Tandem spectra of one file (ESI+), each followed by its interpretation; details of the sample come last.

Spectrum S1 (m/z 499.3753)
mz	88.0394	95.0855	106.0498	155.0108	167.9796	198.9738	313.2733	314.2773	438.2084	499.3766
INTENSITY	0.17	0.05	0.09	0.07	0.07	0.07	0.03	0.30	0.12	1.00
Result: By mass alone: 106.0498 C3H8NO3+, 95.0855 C7H11+, 88.0394 C3H6NO2+. Retention time: 373 s.

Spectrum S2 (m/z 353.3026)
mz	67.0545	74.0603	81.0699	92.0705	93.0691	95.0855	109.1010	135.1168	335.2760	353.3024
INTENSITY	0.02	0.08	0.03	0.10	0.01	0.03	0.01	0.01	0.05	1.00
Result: By mass alone: 95.0855 C7H11+, 92.0705 C3H10NO2+, 81.0699 C6H9+, 74.0603 C3H8NO+, 67.0545 C5H7+. Retention time: 374 s.

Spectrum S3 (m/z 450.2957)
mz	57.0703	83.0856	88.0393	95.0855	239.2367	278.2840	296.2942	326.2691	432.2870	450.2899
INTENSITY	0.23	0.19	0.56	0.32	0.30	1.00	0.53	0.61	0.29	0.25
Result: Tentative composition C22H45NO6P+. Another ion of the same compound would help confirm this. Retention time: 374 s.

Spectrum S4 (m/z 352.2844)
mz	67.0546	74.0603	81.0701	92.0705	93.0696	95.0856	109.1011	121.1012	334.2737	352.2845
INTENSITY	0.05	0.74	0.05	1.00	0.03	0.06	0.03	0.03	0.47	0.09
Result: Fragments: 334.2737 C21H36NO2+, 95.0856 C7H11+, 92.0705 C3H10NO2+, 74.0603 C3H8NO+. Probably FA 18:3 amide of serinol, C21H37NO3, as [M+H]+. Retention time: 374 s.

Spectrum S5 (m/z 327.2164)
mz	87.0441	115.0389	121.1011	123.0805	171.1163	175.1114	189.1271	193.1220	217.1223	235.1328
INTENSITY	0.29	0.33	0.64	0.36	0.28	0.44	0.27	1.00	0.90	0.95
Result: Tentative composition C18H31O5+. Another ion of the same compound would help confirm this. Retention time: 375 s.

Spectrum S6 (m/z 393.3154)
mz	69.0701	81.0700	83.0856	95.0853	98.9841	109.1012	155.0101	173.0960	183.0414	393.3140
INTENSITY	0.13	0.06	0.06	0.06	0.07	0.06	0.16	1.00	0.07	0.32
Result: Fragment formulas: 173.0960 C12H13O+, 109.1012 C8H13+, 95.0853 C7H11+, 83.0856 C6H11+, 81.0700 C6H9+, 69.0701 C5H9+. C28H41O+; most likely C28H40O as [M+H]+. No structure assigned. Retention time: 379 s.
Ranked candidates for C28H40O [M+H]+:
0.30 ergosta-4,6,8,22-tetraen-3-one, CC(C)C(C)C=CC(C)C1CCC2C3=C(CCC21C)C1(C)CCC(=O)C=C1C=C3
0.03 Cc1c2c(cc3c1CCC1(C)C3CCC1C(C)C=CC(C)C(C)C)CCC(=O)C2 (in silico)
0.67 not listed

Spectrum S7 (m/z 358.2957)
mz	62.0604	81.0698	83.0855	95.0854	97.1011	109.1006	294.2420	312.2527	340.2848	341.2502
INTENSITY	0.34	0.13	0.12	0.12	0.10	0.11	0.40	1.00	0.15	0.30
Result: Tentative composition C20H40NO4+. This scan alone may not settle the call. Retention time: 380 s.

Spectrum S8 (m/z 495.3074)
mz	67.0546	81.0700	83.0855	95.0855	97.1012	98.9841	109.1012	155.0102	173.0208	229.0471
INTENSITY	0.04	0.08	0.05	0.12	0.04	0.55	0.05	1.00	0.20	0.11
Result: Main product ions: 155.0102 C3H8O5P+, 98.9841 H4O4P+. C24H48O8P+; most likely C24H47O8P as [M+H]+. No structure assigned. Retention time: 380 s.

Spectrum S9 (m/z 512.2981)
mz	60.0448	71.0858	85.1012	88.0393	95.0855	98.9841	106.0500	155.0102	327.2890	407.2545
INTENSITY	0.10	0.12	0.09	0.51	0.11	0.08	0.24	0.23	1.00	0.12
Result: Fragments: 407.2545 C20H40O6P+, 327.2890 C20H39O3+, 155.0102 C3H8O5P+, 106.0500 C3H8NO3+, 88.0393 C3H6NO2+, 71.0858 C5H11+. A weak lead: LPS 17:0, C23H46NO9P, [M+H]+. Retention time: 380 s.

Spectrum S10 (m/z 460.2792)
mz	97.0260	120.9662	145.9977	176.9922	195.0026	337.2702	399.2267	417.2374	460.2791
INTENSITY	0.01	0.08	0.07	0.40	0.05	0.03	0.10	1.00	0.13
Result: Fragments: 417.2374 C19H39NaO6P+, 399.2267 C19H37NaO5P+, 195.0026 C3H9NaO6P+, 176.9922 C3H7NaO5P+, 145.9977 C2H6NNaO3P+. A weak lead: LPE O-16:1, C21H44NO6P, [M+Na]+. Retention time: 383 s.

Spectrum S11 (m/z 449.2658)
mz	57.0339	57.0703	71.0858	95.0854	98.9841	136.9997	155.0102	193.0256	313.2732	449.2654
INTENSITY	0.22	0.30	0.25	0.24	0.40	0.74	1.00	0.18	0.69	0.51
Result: Tentative formulas, best first: C22H42O7P+, score 0.41. By mass alone: 95.0854 C7H11+, 71.0858 C5H11+, 57.0703 C4H9+, 57.0339 C3H5O+. Retention time: 383 s.

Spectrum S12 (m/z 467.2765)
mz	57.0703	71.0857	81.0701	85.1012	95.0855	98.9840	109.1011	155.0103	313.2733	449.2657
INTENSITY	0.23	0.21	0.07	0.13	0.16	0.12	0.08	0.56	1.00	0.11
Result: Main product ions: 313.2733 C19H37O3+, 155.0103 C3H8O5P+, 57.0703 C4H9+. Tentative composition C22H44O8P+. Retention time: 383 s.

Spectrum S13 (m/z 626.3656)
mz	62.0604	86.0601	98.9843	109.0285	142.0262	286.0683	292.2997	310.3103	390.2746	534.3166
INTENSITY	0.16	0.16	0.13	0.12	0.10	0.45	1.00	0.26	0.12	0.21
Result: Assigned ions: 310.3103 C20H40NO+, 292.2997 C20H38N+, 286.0683 C8H17NO8P+. Tentative composition C29H57NO11P+. Retention time: 384 s.

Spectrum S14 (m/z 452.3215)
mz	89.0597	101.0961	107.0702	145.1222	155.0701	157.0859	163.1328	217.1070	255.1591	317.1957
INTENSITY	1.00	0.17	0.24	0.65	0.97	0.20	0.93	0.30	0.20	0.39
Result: Assigned ions: 163.1328 C8H19O3+, 155.0701 C8H11O3+, 145.1222 C8H17O2+, 89.0597 C4H9O2+. [M+NH4]+ of C22H42O8, probably Bis[2-(2-butoxyethoxy)ethyl] hexandioate, CCCCOCCOCCOC(=O)CCCCC(=O)OCCOCCOCCCC. Retention time: 384 s.
Ranked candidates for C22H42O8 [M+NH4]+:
0.71 Bis[2-(2-butoxyethoxy)ethyl] hexandioate, CCCCOCCOCCOC(=O)CCCCC(=O)OCCOCCOCCCC
0.03 bis[2-(2-butoxyethoxy)ethyl] 2-propylpropanedioate, CCCCOCCOCCOC(=O)C(CCC)C(=O)OCCOCCOCCCC
0.26 not listed

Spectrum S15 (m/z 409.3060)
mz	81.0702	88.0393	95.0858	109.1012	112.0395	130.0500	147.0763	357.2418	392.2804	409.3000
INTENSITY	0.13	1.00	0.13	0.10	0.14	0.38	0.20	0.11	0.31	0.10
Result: Fragment formulas: 392.2804 C23H38NO4+, 130.0500 C5H8NO3+, 88.0393 C3H6NO2+. Probably FA 19:2 amide of asparagine, C23H40N2O4, as [M+H]+. Retention time: 385 s.

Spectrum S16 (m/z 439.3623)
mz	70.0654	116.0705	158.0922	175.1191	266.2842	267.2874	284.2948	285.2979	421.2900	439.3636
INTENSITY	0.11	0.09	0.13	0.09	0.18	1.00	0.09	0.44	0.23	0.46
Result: By mass alone: 158.0922 C6H12N3O2+, 116.0705 C5H10NO2+, 70.0654 C4H8N+. Retention time: 386 s.

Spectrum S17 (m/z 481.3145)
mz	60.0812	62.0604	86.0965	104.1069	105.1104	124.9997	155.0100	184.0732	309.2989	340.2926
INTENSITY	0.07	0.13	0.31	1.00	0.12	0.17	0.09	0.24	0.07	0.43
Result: By mass alone: 104.1069 C5H14NO+, 86.0965 C5H12N+, 62.0604 C2H8NO+, 60.0812 C3H10N+. Possible markers: 104.1069 (choline). Retention time: 387 s.

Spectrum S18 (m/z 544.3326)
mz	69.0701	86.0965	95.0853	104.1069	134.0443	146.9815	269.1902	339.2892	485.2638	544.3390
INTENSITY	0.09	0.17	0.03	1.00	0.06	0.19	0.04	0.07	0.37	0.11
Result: By mass alone: 104.1069 C5H14NO+, 86.0965 C5H12N+, 69.0701 C5H9+. Possible markers: 104.1069 (choline), 86.0965 (leucine or isoleucine immonium). Retention time: 387 s.

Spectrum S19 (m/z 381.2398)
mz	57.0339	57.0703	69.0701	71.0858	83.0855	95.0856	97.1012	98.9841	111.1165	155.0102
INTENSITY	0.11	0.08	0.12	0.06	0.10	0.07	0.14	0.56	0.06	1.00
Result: Fragments: 155.0102 C3H8O5P+, 98.9841 H4O4P+, 97.1012 C7H13+. Tentative composition C18H38O6P+. Retention time: 388 s.

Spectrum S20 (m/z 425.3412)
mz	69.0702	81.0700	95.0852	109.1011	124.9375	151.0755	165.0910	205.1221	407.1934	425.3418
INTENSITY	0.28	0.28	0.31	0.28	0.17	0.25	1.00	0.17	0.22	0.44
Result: Main product ions: 165.0910 C10H13O2+, 95.0852 C7H11+, 81.0700 C6H9+, 69.0702 C5H9+. [M+H]+ of C29H44O2; a weak lead is alpha-Tocotrienol, CC(C)=CCCC(C)=CCCC(C)=CCCC1(C)CCc2c(C)c(O)c(C)c(C)c2O1 or something close to it. Retention time: 388 s.
Ranked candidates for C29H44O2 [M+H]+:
0.49 alpha-Tocotrienol, CC(C)=CCCC(C)=CCCC(C)=CCCC1(C)CCc2c(C)c(O)c(C)c(C)c2O1
0.03 C=CC(=C(C)CCC=C(C)CCCC(C)C)C1(C)CCc2c(C)c(O)c(C)c(C)c2O1
0.48 not listed

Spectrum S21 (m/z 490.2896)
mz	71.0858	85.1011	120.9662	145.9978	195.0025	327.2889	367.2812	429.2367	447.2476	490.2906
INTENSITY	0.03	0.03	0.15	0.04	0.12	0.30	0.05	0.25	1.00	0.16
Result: Main product ions: 447.2476 C20H41NaO7P+, 429.2367 C20H39NaO6P+, 327.2889 C20H39O3+, 195.0025 C3H9NaO6P+. A weak lead: LPE 17:0, C22H46NO7P, [M+Na]+. Retention time: 391 s.

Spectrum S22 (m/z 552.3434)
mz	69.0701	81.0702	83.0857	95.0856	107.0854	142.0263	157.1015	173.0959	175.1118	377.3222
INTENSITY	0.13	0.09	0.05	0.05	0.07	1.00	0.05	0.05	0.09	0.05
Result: By mass alone: 107.0854 C8H11+, 95.0856 C7H11+, 83.0857 C6H11+, 81.0702 C6H9+, 69.0701 C5H9+. Retention time: 394 s.

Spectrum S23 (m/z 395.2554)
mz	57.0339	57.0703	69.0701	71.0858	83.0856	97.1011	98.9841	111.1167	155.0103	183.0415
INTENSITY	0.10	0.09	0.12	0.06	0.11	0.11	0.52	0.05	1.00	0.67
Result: Assigned ions: 183.0415 C5H12O5P+, 155.0103 C3H8O5P+, 98.9841 H4O4P+, 97.1011 C7H13+, 83.0856 C6H11+, 69.0701 C5H9+. A weak lead: LPA O-16:1, C19H39O6P, [M+H]+. Retention time: 395 s.

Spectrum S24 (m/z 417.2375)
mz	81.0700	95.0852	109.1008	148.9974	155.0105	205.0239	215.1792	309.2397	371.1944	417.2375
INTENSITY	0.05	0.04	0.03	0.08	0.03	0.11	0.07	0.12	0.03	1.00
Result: Fragment formulas: 309.2397 C17H34NaO3+, 215.1792 C16H23+, 205.0239 C5H11NaO5P+, 148.9974 C2H7NaO4P+, 95.0852 C7H11+, 81.0700 C6H9+. C19H39NaO6P+; most likely C19H39O6P as [M+Na]+. No structure assigned. Retention time: 396 s.

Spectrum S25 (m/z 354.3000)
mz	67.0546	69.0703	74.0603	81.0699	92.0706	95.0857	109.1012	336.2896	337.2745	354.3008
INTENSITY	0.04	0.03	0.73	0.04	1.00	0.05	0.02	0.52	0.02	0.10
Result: Main product ions: 92.0706 C3H10NO2+, 74.0603 C3H8NO+. Probably FA 18:2 amide of serinol, C21H39NO3, as [M+H]+. Retention time: 399 s.

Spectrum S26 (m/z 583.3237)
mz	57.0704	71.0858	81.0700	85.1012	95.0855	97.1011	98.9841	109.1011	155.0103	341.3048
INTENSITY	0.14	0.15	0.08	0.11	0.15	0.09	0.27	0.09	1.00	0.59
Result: Main product ions: 341.3048 C21H41O3+, 155.0103 C3H8O5P+, 98.9841 H4O4P+. Probably LPI 18:0, C27H53O12P, as [M+H-H2O]+. Retention time: 400 s.

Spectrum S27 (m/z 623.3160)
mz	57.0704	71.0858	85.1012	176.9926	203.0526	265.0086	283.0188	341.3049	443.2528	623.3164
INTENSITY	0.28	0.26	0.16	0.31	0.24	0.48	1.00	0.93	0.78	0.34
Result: Main product ions: 443.2528 C21H41NaO6P+, 341.3049 C21H41O3+, 283.0188 C6H13NaO9P+, 265.0086 C6H11NaO8P+, 176.9926 C3H7NaO5P+, 57.0704 C4H9+. Probably LPI 18:0, C27H53O12P, as [M+Na]+. Retention time: 400 s.

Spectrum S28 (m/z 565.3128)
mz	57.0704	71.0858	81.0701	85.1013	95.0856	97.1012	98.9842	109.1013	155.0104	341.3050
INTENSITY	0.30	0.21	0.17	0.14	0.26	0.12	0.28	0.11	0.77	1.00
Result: Peaks explained: 341.3050 C21H41O3+, 155.0104 C3H8O5P+. Probably LPI 18:0, C27H53O12P, as [M+H-2H2O]+. Retention time: 400 s.

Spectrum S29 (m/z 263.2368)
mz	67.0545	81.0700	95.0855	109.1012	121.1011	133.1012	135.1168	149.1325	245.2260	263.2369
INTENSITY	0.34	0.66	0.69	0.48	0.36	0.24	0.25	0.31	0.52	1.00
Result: Main product ions: 245.2260 C18H29+, 95.0855 C7H11+, 81.0700 C6H9+. Ion formula C18H31O+; adduct and structure open. Class: Fatty Acyls. Retention time: 401 s.

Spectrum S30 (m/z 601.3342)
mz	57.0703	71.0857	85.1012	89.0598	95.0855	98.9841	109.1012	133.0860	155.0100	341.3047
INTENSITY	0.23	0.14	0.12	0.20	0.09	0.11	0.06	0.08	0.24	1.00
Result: Peaks explained: 341.3047 C21H41O3+, 155.0100 C3H8O5P+, 89.0598 C4H9O2+, 57.0703 C4H9+. Probably LPI 18:0, C27H53O12P, as [M+H]+. Retention time: 401 s.

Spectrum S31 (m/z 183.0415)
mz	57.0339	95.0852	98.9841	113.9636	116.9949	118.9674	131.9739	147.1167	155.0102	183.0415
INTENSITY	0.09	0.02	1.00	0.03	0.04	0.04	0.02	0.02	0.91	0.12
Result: Fragments: 155.0102 C3H8O5P+, 116.9949 H6O5P+, 98.9841 H4O4P+, 57.0339 C3H5O+. C5H12O5P+; most likely C5H11O5P as [M+H]+. No structure assigned. Class: Organic phosphoric acids and derivatives. Retention time: 402 s.
Ranked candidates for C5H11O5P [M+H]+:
0.30 ethyl oxiran-2-ylmethyl hydrogen phosphate, CCOP(=O)(O)OCC1CO1
0.10 CCOP1(=O)OCC(CO)O1 (in silico)
0.03 CCOP1(=O)OCC(O)CO1 (in silico)
0.57 not listed

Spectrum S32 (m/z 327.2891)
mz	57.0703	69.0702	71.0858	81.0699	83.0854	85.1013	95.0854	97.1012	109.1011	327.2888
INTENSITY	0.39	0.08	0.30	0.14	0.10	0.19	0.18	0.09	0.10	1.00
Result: Fragments: 95.0854 C7H11+, 85.1013 C6H13+, 71.0858 C5H11+, 57.0703 C4H9+. A weak lead: MG 17:0, C20H40O4, [M+H-H2O]+. Retention time: 404 s.

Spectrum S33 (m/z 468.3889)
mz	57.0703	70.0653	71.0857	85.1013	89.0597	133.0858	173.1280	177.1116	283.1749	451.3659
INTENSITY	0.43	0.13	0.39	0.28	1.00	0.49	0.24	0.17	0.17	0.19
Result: Fragment formulas: 71.0857 C5H11+, 57.0703 C4H9+. [M+NH4]+ of C24H50O7; a weak lead is Hexaethylene glycol monododecyl ether, CCCCCCCCCCCCOCCOCCOCCOCCOCCOCCO or something close to it. Retention time: 404 s.
Ranked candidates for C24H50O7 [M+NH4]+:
0.55 Hexaethylene glycol monododecyl ether, CCCCCCCCCCCCOCCOCCOCCOCCOCCOCCO
0.45 not listed

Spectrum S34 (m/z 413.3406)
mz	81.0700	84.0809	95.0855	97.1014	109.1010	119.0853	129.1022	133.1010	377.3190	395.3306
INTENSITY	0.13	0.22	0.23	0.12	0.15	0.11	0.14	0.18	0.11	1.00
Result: Precursor loses H2O to 395.3306, 2 H2O to 377.3190. By mass alone: 133.1010 C10H13+, 129.1022 C6H13N2O+, 109.1010 C8H13+, 95.0855 C7H11+, 84.0809 C5H10N+. Possible markers: 84.0809 (lysine or pipecolate immonium). Retention time: 405 s.

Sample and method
Source given for the study: environmental samples
Mass spectrometer: Q Exactive
Study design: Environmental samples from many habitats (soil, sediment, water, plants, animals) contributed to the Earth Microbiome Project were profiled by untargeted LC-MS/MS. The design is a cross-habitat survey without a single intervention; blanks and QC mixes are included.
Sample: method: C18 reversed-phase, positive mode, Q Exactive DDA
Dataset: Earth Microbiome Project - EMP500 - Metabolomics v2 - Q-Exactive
